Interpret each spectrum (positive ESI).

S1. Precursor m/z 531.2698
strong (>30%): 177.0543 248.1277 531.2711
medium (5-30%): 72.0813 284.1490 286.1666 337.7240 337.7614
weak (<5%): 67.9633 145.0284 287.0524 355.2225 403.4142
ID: Ranked ion formulas (unconfirmed): C28H39N2O8+ (67% of fragment height). If C28H39N2O8+: fragment formulas: 355.2225 C18H31N2O5+, 284.1490 C14H22NO5+, 248.1277 C14H18NO3+, 72.0813 C4H10N+. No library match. RT 6.0 min.

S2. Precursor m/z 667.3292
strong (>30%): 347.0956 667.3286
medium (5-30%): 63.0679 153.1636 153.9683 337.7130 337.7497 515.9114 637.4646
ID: Tentative composition C32H52NaO13+. RT 6.0 min.

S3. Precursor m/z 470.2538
strong (>30%): 312.1222 [C18H18NO4+] 470.2526 [precursor]
medium (5-30%): 396.1794 [C23H26NO5+]
weak (<5%): 273.1487 282.1119 297.0987 298.1074 324.0862 325.0936 340.1158 368.1845 381.1575 414.1900
ID: Tentative composition C27H36NO6+. RT 6.0 min.

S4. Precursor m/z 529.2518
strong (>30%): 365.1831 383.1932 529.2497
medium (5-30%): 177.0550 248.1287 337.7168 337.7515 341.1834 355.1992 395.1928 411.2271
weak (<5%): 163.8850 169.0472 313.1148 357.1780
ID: Tentative composition C24H43NaO9P+. This ion alone may not settle the call. RT 6.1 min.

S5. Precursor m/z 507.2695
strong (>30%): 177.0543 319.2009
medium (5-30%): 126.1276 241.1905 248.1274 417.2398 [C21H38O6P+] 489.2586
weak (<5%): 70.0656 72.0812 72.0989 143.1544 145.0278 165.1967 168.1016 223.1443 241.1535 248.1515 265.1540 331.2224 399.1889 459.2490 507.2636
ID: Tentatively the lipid LPG 18:3 (C24H43O9P, [M+H]+). This scan alone may not settle the call. RT 6.1 min.

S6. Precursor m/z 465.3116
strong (>30%): 248.1275 [C14H18NO3+] 465.3101 [precursor]
medium (5-30%): 177.0544 218.1901 [C15H24N+] 337.7245
weak (<5%): 74.8947 89.1120 97.1014 [C7H13+] 102.8621 114.0049 164.0228 291.8355 337.7607 337.8209 387.8419 425.3138
ID: Tentative composition C29H41N2O3+. RT 6.1 min.

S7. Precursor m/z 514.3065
strong (>30%): 514.3054 [precursor]
medium (5-30%): 177.0542 248.1279 [C14H18NO3+]
weak (<5%): 123.1350 130.0654 [C9H8N+] 223.1218 [C15H15N2+] 250.1585 [C18H20N+] 265.1692 [C18H21N2+] 266.1782 [C18H22N2+•] 267.1846 [C18H23N2+] 319.2822 337.6823 442.2125 [C27H28N3O3+] 502.9380
ID: Tentative composition C32H40N3O3+. RT 6.2 min.

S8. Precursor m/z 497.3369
strong (>30%): 497.3369 [precursor]
medium (5-30%): 177.0542 248.1273 [C14H18NO3+]
weak (<5%): 57.0704 [C4H9+] 91.0914 150.1272 [C10H16N+] 250.2166 [C16H28NO+] 319.2041 325.9037 337.7382 337.7759 337.8416 397.2495 [C24H33N2O3+] 453.3101 [C28H41N2O3+]
ID: Tentative composition C30H45N2O4+. RT 6.2 min.

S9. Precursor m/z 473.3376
strong (>30%): 153.1271 [C10H17O+] 177.0542 265.1542 [C14H21N2O3+] 399.2635 [C24H35N2O3+]
medium (5-30%): 135.1166 [C10H15+] 137.1323 [C10H17+] 209.1903 [C14H25O+] 248.1274 [C14H18NO3+]
weak (<5%): 72.0812 89.1077 [C4H13N2+] 95.0858 107.0853 109.1011 111.0809 125.0960 152.1429 206.1894 223.2165 [C14H27N2+] 337.6689 337.7054 337.7733 351.2603 385.6762 427.2008 473.3420 [precursor]
ID: Tentative composition C28H45N2O4+. RT 6.2 min.

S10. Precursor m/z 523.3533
strong (>30%): 523.3531 [precursor]
medium (5-30%): 177.0546 248.1270 [C14H18NO3+] 276.2323 [C18H30NO+]
weak (<5%): 358.4081 425.2808 [C26H37N2O3+]
ID: Tentative composition C32H47N2O4+. RT 6.2 min.

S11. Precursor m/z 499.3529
strong (>30%): 177.0537 248.1274 [C14H18NO3+] 383.2324 [C23H31N2O3+] 385.2479 [C23H33N2O3+] 499.3531 [precursor]
medium (5-30%): 425.2788 [C26H37N2O3+]
weak (<5%): 60.0048 96.9234 136.1119 [C9H14N+] 246.0300 399.2658
ID: Tentative composition C30H47N2O4+. RT 6.2 min.

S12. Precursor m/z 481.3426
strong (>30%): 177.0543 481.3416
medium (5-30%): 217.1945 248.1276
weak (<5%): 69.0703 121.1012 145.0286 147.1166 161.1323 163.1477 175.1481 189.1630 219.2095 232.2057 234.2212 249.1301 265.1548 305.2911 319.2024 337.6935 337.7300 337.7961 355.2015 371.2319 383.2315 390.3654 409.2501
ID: Ranked ion formulas (unconfirmed): C30H45N2O3+ (85% of fragment height). Top candidate: [M+H]+ of C30H44N2O3. If C30H45N2O3+: main product ions: 383.2315 C23H31N2O3+, 248.1276 C14H18NO3+, 234.2212 C16H28N+, 217.1945 C16H25+, 175.1481 C13H19+, 163.1477 C12H19+. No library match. RT 6.4 min.

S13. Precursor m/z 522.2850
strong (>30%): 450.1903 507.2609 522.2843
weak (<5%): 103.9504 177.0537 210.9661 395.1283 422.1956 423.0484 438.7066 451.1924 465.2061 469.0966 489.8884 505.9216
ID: Ranked ion formulas (unconfirmed): C31H40NO6+ (54% of fragment height). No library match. RT 6.5 min.

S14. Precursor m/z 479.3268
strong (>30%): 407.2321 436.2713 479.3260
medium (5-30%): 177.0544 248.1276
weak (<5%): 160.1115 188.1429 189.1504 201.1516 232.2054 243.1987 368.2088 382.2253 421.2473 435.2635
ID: Ranked ion formulas (unconfirmed): C30H43N2O3+ (100% of fragment height). Top candidate: [M+H]+ of C30H42N2O3. If C30H43N2O3+: fragment formulas: 435.2635 C27H35N2O3+, 421.2473 C26H33N2O3+, 407.2321 C25H31N2O3+, 248.1276 C14H18NO3+, 232.2054 C16H26N+, 188.1429 C13H18N+. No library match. RT 6.6 min.

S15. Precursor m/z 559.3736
strong (>30%): 177.0543 248.1275 [C14H18NO3+] 471.3203 [C28H43N2O4+] 485.2999 [C28H41N2O5+]
medium (5-30%): 145.0287 [C9H5O2+] 220.1695 [C14H22NO+] 222.1834 237.1963 [C14H25N2O+] 238.1806 [C14H24NO2+] 337.7348 337.7727 385.2464 397.2523 [C29H33O+] 427.2585 [C25H35N2O4+] 467.2897 469.3041 [C28H41N2O4+] 559.3740 [precursor]
weak (<5%): 72.0813 92.9390 151.1105 222.0204 240.1432 248.1023 251.2130 291.2442 436.9524 485.1936 487.3175 [C28H43N2O5+]
ID: Tentative composition C32H51N2O6+. RT 6.7 min.

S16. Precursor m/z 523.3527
strong (>30%): 248.1273 [C14H18NO3+] 523.3514 [precursor]
medium (5-30%): 177.0539 276.2308 337.7667
weak (<5%): 337.7292 337.8273 444.9278
ID: Tentative composition C32H47N2O4+. RT 6.7 min.

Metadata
Species: Nandina domestica
Instrument: Orbitrap Fusion
Material: stem
Setting: botanical garden, adult live plants
Project: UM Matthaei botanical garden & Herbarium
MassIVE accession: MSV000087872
